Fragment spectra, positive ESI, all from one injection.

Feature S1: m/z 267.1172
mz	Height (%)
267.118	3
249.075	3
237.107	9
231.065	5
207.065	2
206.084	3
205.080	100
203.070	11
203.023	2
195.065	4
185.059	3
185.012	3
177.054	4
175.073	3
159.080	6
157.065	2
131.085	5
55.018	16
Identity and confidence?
Ion formula probably C8H16N6NaO3+. Another ion of the same compound would help confirm this. Retention 36 s.
Annotated peaks: 267.118 = C8H16N6NaO3+ precursor; 237.107 = C7H14N6NaO2+; 205.080 = C6H10N6NaO+; 55.018 = C3H3O+

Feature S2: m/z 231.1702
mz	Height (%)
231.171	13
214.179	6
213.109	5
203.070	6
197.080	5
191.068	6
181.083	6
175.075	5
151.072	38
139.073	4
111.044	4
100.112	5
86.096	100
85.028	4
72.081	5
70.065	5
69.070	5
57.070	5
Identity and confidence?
Ion C11H23N2O3+, likely [M+H]+ of C11H22N2O3; structure open. Class: Carboxylic acids and derivatives. Retention 42 s.
Chance of each structure for C11H22N2O3 [M+H]+: H-Ile-Val-OH, CCC(C)C(N)C(=O)NC(C(=O)O)C(C)C, p=0.06; Leucylvaline, CC(C)CC(N)C(=O)NC(C(=O)O)C(C)C, p=0.04; other, p=0.90
Annotated peaks: 231.171 = C11H23N2O3+ precursor; 111.044 = C6H7O2+; 100.112 = C6H14N+; 86.096 = C5H12N+; 85.028 = C4H5O2+; 72.081 = C4H10N+; 70.065 = C4H8N+; 69.070 = C5H9+; 57.070 = C4H9+

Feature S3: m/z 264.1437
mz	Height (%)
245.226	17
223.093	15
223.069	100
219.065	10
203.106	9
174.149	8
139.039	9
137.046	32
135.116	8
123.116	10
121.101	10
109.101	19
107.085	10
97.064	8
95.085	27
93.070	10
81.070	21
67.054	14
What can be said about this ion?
Ion formula probably C11H22NO6+. Another ion of the same compound would help confirm this. Retention 42 s.

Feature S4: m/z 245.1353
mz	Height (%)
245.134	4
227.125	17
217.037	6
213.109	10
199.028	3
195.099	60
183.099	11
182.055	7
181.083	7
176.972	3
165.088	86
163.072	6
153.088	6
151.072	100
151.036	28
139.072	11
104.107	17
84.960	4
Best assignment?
Ion formula probably C8H17N6O3+. Retention 38 s.
Chance of each structure for C8H16N6O3 [M+H]+: COCNc1nc(NCO)nc(NCOC)n1, p=0.30; COCN(COC)c1nc(N)nc(NCO)n1, p=0.18; other, p=0.52
Annotated peaks: 245.134 = C8H17N6O3+ precursor; 227.125 = C8H15N6O2+; 213.109 = C7H13N6O2+; 195.099 = C7H11N6O+; 183.099 = C6H11N6O+; 181.083 = C6H9N6O+; 165.088 = C6H9N6+; 163.072 = C6H7N6+; 151.036 = C6H5N3O2+•; 104.107 = C5H14NO+

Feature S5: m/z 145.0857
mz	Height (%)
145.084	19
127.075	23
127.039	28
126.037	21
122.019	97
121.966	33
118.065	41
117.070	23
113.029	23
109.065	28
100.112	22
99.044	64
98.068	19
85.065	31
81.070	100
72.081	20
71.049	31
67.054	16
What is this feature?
Mass differences fit 2 H2O to 109.065, C2H6O to 99.044, C2H4O2 to 85.065, CH2O2 + H2O to 81.070. By mass alone: 127.075 C7H11O2+, 99.044 C5H7O2+, 85.065 C5H9O+, 81.070 C6H9+, 72.081 C4H10N+, 71.049 C4H7O+, 67.054 C5H7+. Retention 34 s.

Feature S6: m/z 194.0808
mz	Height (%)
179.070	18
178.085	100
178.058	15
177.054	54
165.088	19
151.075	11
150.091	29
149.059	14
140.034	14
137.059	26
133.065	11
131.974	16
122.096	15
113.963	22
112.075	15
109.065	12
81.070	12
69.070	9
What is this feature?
The ion is C10H12NO3+. A better scan would help confirm this. Retention 40 s.
Annotated peaks: 177.054 = C10H9O3+; 151.075 = C9H11O2+; 150.091 = C9H12NO+; 149.059 = C9H9O2+; 140.034 = C6H6NO3+; 137.059 = C8H9O2+; 133.065 = C9H9O+; 122.096 = C8H12N+; 112.075 = C6H10NO+; 109.065 = C7H9O+; 81.070 = C6H9+; 69.070 = C5H9+

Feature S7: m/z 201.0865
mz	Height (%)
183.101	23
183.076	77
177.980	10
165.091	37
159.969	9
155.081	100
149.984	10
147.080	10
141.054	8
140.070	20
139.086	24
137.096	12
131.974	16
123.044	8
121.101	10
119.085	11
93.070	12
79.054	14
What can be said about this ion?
Ion C8H13N2O4+, likely [M+H]+ of C8H12N2O4; structure open. Retention 41 s.
Annotated peaks: 183.076 = C8H11N2O3+; 155.081 = C7H11N2O2+; 141.054 = C7H9O3+; 140.070 = C7H10NO2+; 139.086 = C7H11N2O+; 123.044 = C7H7O2+; 93.070 = C7H9+; 79.054 = C6H7+

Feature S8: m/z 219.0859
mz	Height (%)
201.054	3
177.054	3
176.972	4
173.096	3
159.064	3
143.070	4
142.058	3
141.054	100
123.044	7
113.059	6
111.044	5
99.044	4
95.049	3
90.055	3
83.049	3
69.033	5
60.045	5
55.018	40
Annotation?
Ion C9H15O6+, likely [M+H]+ of C9H14O6; structure open. Retention 39 s.
Annotated peaks: 141.054 = C7H9O3+; 123.044 = C7H7O2+; 113.059 = C6H9O2+; 111.044 = C6H7O2+; 99.044 = C5H7O2+; 69.033 = C4H5O+; 55.018 = C3H3O+

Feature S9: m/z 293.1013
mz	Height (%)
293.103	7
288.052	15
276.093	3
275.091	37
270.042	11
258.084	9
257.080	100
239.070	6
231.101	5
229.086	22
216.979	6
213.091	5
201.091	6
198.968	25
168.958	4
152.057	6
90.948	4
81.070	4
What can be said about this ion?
[M+H]+ of C15H16O6, probably Altenuene, COc1cc(O)c2c(c1)C1=CC(O)C(O)CC1(C)OC2=O. Retention 35 s.
Chance of each structure for C15H16O6 [M+H]+: Altenuene, COc1cc(O)c2c(c1)C1=CC(O)C(O)CC1(C)OC2=O, p=0.88; other, p=0.12
Annotated peaks: 293.103 = C15H17O6+ precursor; 275.091 = C15H15O5+; 257.080 = C15H13O4+; 239.070 = C15H11O3+; 231.101 = C14H15O3+; 229.086 = C14H13O3+; 213.091 = C14H13O2+; 201.091 = C13H13O2+

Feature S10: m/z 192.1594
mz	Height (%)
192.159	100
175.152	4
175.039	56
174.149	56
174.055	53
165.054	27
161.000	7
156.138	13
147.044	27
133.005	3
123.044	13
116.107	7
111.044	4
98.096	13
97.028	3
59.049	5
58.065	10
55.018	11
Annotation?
Ion formula probably C9H22NO3+. Retention 35 s.

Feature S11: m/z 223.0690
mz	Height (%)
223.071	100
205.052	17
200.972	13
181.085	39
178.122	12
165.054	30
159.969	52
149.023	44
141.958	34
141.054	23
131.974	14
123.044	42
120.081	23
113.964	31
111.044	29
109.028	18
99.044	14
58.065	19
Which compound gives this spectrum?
By mass alone: 141.054 C7H9O3+, 123.044 C7H7O2+, 111.044 C6H7O2+, 109.028 C6H5O2+, 99.044 C5H7O2+, 58.065 C3H8N+. Retention 36 s.

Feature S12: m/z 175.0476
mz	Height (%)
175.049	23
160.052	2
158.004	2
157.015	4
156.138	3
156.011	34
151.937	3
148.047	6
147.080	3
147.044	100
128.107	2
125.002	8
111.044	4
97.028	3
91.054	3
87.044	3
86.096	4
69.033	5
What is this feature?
The ion is C7H8N2NaO2+. Another ion of the same compound would help confirm this. Much of the strong signal is not assigned to this ion. Retention 41 s.

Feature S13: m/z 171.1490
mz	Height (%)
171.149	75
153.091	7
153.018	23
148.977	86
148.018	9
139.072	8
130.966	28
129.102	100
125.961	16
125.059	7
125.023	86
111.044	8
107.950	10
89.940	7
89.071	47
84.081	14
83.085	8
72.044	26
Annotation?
Ion C9H19N2O+, likely [M+H]+ of C9H18N2O; structure open. Retention 35 s.

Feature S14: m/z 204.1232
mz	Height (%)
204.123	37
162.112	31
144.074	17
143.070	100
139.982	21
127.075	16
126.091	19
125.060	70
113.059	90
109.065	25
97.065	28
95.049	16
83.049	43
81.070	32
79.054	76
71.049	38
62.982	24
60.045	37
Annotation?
Ion formula probably C9H18NO4+. Retention 37 s.
Annotated peaks: 204.123 = C9H18NO4+ precursor; 162.112 = C7H16NO3+; 143.070 = C7H11O3+; 127.075 = C7H11O2+; 126.091 = C7H12NO+; 125.060 = C7H9O2+; 113.059 = C6H9O2+; 109.065 = C7H9O+; 97.065 = C6H9O+; 95.049 = C6H7O+; 83.049 = C5H7O+; 81.070 = C6H9+; 79.054 = C6H7+; 71.049 = C4H7O+; 60.045 = C2H6NO+

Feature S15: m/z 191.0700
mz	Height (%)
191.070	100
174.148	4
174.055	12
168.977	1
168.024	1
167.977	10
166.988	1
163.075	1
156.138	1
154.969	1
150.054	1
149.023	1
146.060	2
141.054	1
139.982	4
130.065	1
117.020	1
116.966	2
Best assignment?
Ion formula probably C11H11O3+. A better scan would help confirm this. Retention 45 s.

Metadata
Source given for the study: Alternaria
Instrument: Q Exactive
Study design: Nearly 200 Alternaria isolates from a citizen-science soil collection were cultured in duplicate on Cheerios solid medium and extracted with ethyl acetate. LC-MS/MS profiling was used to assess chemical feature and scaffold diversity across ITS-based clades.
Material: fungal culture extract
Extract: ethyl acetate
Time: 3 weeks
Method: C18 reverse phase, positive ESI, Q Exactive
Study: Chemical and Genetic Fungal Diversity
Accession: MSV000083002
